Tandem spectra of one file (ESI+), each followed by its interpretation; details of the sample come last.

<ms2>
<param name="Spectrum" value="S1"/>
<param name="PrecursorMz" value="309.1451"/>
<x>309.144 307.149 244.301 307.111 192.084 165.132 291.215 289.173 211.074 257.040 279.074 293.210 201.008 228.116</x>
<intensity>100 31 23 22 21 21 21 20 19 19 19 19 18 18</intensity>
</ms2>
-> Tentative composition C15H21N2O5+. The call may need more than this one scan. Much of the strong signal is not assigned to this ion. Eluted at 176 s.

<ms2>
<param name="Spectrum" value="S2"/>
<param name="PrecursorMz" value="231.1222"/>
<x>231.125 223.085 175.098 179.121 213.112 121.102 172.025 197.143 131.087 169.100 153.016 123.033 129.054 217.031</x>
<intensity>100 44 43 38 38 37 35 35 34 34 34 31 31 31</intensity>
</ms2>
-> Precursor loses H2O to 213.112. Eluted at 162 s.

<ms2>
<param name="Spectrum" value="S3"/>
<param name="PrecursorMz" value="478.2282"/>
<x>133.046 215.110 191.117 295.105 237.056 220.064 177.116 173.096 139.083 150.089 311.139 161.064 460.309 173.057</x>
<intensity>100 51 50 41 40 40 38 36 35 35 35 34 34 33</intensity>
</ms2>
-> Ion formula C21H36NO11+; adduct and structure open. A better scan would help confirm this. Eluted at 158 s.

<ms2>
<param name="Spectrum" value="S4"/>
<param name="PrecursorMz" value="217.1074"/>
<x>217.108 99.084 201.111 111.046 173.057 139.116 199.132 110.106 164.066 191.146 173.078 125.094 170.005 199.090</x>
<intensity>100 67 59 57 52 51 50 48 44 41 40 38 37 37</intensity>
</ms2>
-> Tentative composition C10H17O5+. A better scan would help confirm this. Much of the strong signal is not assigned to this ion. Eluted at 162 s.

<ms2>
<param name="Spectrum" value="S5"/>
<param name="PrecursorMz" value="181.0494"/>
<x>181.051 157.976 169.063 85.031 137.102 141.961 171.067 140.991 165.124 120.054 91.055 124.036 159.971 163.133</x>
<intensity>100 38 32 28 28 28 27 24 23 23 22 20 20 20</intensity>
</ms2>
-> Ion formula C9H9O4+; adduct and structure open. A better scan would help confirm this. Much of the strong signal is not assigned to this ion. Eluted at 176 s.

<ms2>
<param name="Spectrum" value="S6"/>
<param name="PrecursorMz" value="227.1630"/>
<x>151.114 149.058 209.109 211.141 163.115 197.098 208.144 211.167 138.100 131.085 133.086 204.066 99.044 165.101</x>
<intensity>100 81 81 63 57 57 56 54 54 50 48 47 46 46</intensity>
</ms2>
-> By mass alone: 133.086 C6H13O3+, 99.044 C5H7O2+. Eluted at 167 s.

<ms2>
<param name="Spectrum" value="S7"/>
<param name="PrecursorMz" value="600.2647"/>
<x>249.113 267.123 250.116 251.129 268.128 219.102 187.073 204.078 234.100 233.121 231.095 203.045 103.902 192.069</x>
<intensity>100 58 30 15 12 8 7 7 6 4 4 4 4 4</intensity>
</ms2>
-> Tentatively Lyoniresinol 9'-glucoside, COc1cc(C2c3c(cc(OC)c(O)c3OC)CC(CO)C2COC2OC(CO)C(O)C(O)C2O)cc(OC)c1O or a related isomer (C28H38O13, [M+NH4]+). A better scan would help confirm this. Eluted at 167 s.
Peak formulas, by exact mass: 219.102: C13H15O3+; 249.113: C14H17O4+; 267.123: C14H19O5+
Structure candidates for C28H38O13 [M+NH4]+, most likely first: 0.52 Lyoniresinol 9'-glucoside, COc1cc(C2c3c(cc(OC)c(O)c3OC)CC(CO)C2COC2OC(CO)C(O)C(O)C2O)cc(OC)c1O; 0.10 COc1cc(C2c3c(cc(OC)c(OC)c3O)CC(COC3OC(CO)C(O)C(O)C3O)C2CO)cc(O)c1OC; 0.08 COc1cc(C2c3cc(OC)c(OC4OC(CO)C(O)C(O)C4O)c(OC)c3CC(CO)C2CO)cc(OC)c1O; 0.05 Lyoniresinol 9-glucoside, COc1cc(C2c3c(cc(OC)c(O)c3OC)CC(COC3OC(CO)C(O)C(O)C3O)C2CO)cc(OC)c1O; 0.25 something else

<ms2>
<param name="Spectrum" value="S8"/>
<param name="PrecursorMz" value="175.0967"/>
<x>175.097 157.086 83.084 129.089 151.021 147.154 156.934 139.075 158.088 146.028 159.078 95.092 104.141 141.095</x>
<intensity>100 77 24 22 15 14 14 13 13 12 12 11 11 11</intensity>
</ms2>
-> C8H15O4+; most likely C8H14O4 as [M+H]+. No structure assigned. Eluted at 164 s.

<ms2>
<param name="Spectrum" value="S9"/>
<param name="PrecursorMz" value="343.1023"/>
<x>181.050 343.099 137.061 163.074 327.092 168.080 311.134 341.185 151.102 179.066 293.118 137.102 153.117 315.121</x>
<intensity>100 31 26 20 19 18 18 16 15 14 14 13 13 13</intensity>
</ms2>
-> Tentative composition C15H19O9+. Much of the strong signal is not assigned to this ion. Eluted at 175 s.

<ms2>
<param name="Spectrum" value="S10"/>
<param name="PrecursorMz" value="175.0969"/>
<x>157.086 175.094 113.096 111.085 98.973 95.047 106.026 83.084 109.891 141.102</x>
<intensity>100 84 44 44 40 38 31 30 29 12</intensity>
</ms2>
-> Precursor loses H2O to 157.086. By mass alone: 157.086 C8H13O3+, 113.096 C7H13O+. Eluted at 163 s.

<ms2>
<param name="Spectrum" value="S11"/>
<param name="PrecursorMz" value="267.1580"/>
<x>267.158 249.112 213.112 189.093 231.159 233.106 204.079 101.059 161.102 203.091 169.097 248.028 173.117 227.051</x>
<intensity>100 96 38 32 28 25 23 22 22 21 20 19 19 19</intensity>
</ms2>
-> By mass alone: 173.117 C9H17O3+. Eluted at 160 s.

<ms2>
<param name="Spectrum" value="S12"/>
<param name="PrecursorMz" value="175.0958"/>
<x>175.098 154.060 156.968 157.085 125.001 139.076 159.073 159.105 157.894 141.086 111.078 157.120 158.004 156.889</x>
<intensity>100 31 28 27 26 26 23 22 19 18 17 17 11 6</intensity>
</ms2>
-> Ion formula C8H15O4+; adduct and structure open. A better scan would help confirm this. Much of the strong signal is not assigned to this ion. Eluted at 159 s.

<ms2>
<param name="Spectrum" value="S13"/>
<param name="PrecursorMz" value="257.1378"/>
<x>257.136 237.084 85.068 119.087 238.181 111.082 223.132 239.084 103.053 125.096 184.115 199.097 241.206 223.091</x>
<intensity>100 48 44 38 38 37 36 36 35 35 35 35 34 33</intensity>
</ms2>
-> Precursor loses C5H8O4 to 125.096. By mass alone: 125.096 C8H13O+. Eluted at 161 s.

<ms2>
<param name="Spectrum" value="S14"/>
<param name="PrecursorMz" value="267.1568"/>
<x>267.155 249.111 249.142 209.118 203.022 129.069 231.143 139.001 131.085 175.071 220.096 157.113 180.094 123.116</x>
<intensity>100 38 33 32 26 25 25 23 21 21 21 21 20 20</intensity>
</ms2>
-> By mass alone: 131.085 C10H11+, 123.116 C9H15+. Eluted at 155 s.

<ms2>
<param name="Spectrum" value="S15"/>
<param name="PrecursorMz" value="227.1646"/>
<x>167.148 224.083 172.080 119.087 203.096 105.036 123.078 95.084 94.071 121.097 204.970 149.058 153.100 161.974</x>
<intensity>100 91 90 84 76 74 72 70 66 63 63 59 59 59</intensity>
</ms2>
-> Tentative composition C13H23O3+. Much of the strong signal is not assigned to this ion. Eluted at 164 s.

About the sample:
Organism or sample type: Homo sapiens
Mass spectrometer: maXis
Run details: material: skin swab; clinical group: healthy; extract: ethanol-water (1:1); method: C18 reverse phase, ESI positive, maXis
Data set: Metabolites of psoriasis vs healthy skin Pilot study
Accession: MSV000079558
